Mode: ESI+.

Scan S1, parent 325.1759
> 124.0755 15 <C7H10NO+>
> 136.0755 68 <C8H10NO+>
> 140.0703 16 <C7H10NO2+>
> 153.1020 34 <C8H13N2O+>
> 218.1174 23 <C13H16NO2+>
> 247.1077 14 <C13H15N2O3+ (C3H10O2 lost)>
> 250.1438 13 <C14H20NO3+ (C2H5NO2 lost)>
> 278.1386 37 <C15H20NO4+ (CH5NO lost)>
> 279.1342 13 <C14H19N2O4+ (C2H6O lost)>
> 293.1131 22
> 307.1288 47
> 307.1656 14 <C16H23N2O4+ (H2O lost)>
> 308.1124 15
> 325.1764 100 <precursor>
Interpretation: Best ion formula, uncertain: C16H25N2O5+. Observed at 2.6 min.

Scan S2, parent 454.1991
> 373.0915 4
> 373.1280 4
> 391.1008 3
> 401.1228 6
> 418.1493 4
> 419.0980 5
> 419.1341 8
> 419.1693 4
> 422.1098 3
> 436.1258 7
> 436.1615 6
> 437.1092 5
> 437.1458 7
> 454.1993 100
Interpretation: No confident match or formula. Observed at 3.2 min.

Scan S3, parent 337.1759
> 189.0908 7 <C12H13O2+>
> 231.1013 7 <C14H15O3+>
> 263.1031 5
> 277.1190 11
> 287.1390 6 <C16H19N2O3+ (CH6O2 lost)>
> 291.1343 8 <C15H19N2O4+ (C2H6O lost)>
> 292.1174 6 <C15H18NO5+ (C2H7N lost)>
> 305.1130 24
> 305.1495 14 <C16H21N2O4+ (CH4O lost)>
> 319.0339 7
> 319.1288 18
> 319.1649 8 <C17H23N2O4+ (H2O lost)>
> 320.1129 8
> 337.1761 100 <precursor>
Interpretation: Best ion formula, uncertain: C17H25N2O5+. The call may need more than this one scan. Observed at 3.4 min.

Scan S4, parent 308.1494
> 120.0805 20 <C8H10N+>
> 147.1166 30 <C11H15+>
> 180.1017 19 <C10H14NO2+>
> 201.0908 17 <C13H13O2+>
> 218.1173 67 <C13H16NO2+ (C3H6O3 lost)>
> 231.1128 16
> 235.1079 21
> 246.1122 100 <C14H16NO3+ (C2H6O2 lost)>
> 249.1238 18
> 264.1228 17 <C14H18NO4+ (C2H4O lost)>
> 274.1072 22 <C15H16NO4+ (CH6O lost)>
> 277.1187 31
> 291.1340 35
> 292.1177 83 <C15H18NO5+ (CH4 lost)>
Interpretation: Best ion formula, uncertain: C16H22NO5+. Observed at 3.6 min.

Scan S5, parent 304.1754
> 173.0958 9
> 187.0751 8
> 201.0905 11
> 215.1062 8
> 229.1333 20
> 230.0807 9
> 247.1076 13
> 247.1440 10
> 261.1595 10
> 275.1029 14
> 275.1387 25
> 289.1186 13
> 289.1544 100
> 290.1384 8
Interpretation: Composition C14H26NO6+; not identified further. A better scan would help confirm this. Observed at 3.6 min.

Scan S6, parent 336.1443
> 124.0753 34
> 189.0906 37 <C12H13O2+>
> 203.1063 38 <C13H15O2+>
> 217.0854 43 <C13H13O3+>
> 231.1012 51 <C14H15O3+>
> 245.0803 37 <C14H13O4+ (C3H9NO2 lost)>
> 245.1168 33 <C15H17O3+ (C2H5NO3 lost)>
> 259.0958 35 <C15H15O4+ (C2H7NO2 lost)>
> 277.1184 69
> 292.1177 35 <C15H18NO5+ (C2H4O lost)>
> 305.1129 100
> 305.1496 57
> 319.1289 89
> 319.1649 51
Interpretation: Best ion formula, uncertain: C17H22NO6+. Observed at 3.6 min.

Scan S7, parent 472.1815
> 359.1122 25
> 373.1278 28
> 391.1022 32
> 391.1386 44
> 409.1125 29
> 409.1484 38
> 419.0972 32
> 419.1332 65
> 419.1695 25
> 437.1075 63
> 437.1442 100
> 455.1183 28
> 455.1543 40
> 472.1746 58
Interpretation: Losses from the precursor: NH3 to 455.1543, H2O + NH3 to 437.1442. Observed at 3.7 min.

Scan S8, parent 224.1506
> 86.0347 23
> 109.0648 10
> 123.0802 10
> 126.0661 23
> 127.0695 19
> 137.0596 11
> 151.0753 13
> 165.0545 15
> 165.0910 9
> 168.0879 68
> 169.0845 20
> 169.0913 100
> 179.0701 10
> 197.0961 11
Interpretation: Composition C10H18N5O+; not identified further. A better scan would help confirm this. Much of the strong signal is not assigned to this ion. Observed at 3.8 min.

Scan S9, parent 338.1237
> 173.0958 35 <C12H13O+>
> 187.1115 29 <C13H15O+>
> 189.0908 30 <C12H13O2+>
> 201.0906 31 <C13H13O2+>
> 205.0856 31 <C12H13O3+>
> 205.0970 30
> 215.1065 29 <C14H15O2+>
> 219.1014 31 <C13H15O3+>
> 265.1190 29
> 279.1346 48
> 294.1334 35 <C15H20NO5+ (CO2 lost)>
> 307.1288 100
> 321.1450 51
> 322.1286 31
Interpretation: Best ion formula, uncertain: C16H20NO7+. Another ion of the same compound would help confirm this. Observed at 4.0 min.

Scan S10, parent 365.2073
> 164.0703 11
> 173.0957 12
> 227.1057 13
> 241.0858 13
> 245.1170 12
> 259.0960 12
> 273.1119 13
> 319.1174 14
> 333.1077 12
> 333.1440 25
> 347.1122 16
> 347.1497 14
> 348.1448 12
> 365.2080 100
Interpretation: Best ion formula, uncertain: C19H29N2O5+. Another ion of the same compound would help confirm this. Observed at 4.1 min.

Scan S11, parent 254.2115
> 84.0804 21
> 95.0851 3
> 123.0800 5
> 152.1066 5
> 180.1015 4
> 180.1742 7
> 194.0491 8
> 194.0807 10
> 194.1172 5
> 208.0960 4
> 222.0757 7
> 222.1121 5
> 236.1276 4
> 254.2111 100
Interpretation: Composition C15H28NO2+; not identified further. Observed at 4.4 min.

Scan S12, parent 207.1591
> 59.0490 13 <C3H7O+>
> 73.0645 100 <C4H9O+>
> 91.0539 9 <C7H7+>
> 105.0696 13 <C8H9+>
> 119.0852 12 <C9H11+ (CH12O4 lost)>
> 133.0645 7
> 133.1008 7
> 147.0438 5
> 147.0801 19
> 161.0595 5
> 161.0958 11
> 165.0907 5
> 179.1062 6
> 189.0908 5
Interpretation: Ion C10H23O4+, likely [M+H]+ of C10H22O4; structure open. Likely class: Organooxygen compounds. Observed at 4.5 min.
Ranked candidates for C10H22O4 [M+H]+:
COCC(C)OCC(C)OCC(C)O 0.09
OCCCCOCCCOCCCO (in silico) 0.03
other 0.88

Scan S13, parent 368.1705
> 276.1233 22 <C15H18NO4+ (C3H8O3 lost)>
> 290.1026 30 <C15H16NO5+ (C3H10O2 lost)>
> 290.1387 20 <C16H20NO4+ (C2H6O3 lost)>
> 305.1381 27 <C17H21O5+ (CH5NO2 lost)>
> 308.1131 35 <C15H18NO6+ (C3H8O lost)>
> 315.1224 24 <C18H19O5+ (2 H2O + NH3 lost)>
> 322.1298 20
> 333.1329 43 <C18H21O6+ (H2O + NH3 lost)>
> 336.1077 49
> 336.1440 52 <C17H22NO6+ (CH4O lost)>
> 350.1237 57
> 350.1602 44
> 351.1438 57 <C18H23O7+ (NH3 lost)>
> 368.1698 100 <precursor>
Interpretation: Composition C18H26NO7+; not identified further. Observed at 4.5 min.

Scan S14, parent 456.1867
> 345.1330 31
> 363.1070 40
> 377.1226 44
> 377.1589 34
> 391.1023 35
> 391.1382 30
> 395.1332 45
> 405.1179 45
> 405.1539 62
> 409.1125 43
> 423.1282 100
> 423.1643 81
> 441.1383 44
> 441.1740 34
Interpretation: Best ion formula, uncertain: C21H30NO10+. Observed at 4.5 min.

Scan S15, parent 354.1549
> 276.1230 27 <C15H18NO4+ (C2H6O3 lost)>
> 294.1333 28 <C15H20NO5+ (C2H4O2 lost)>
> 304.1178 24 <C16H18NO5+ (CH6O2 lost)>
> 304.1905 75
> 318.2062 23
> 319.1175 26 <C17H19O6+ (H2O + NH3 lost)>
> 319.1537 23
> 322.0924 19
> 322.1283 51 <C16H20NO6+ (CH4O lost)>
> 336.1441 42 <C17H22NO6+ (H2O lost)>
> 336.2166 100
> 337.1279 37 <C17H21O7+ (NH3 lost)>
> 337.1644 24
> 354.1544 77 <precursor>
Interpretation: Best ion formula, uncertain: C17H24NO7+. Observed at 4.8 min.

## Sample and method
Instrument: Orbitrap Fusion Lumos
Sample: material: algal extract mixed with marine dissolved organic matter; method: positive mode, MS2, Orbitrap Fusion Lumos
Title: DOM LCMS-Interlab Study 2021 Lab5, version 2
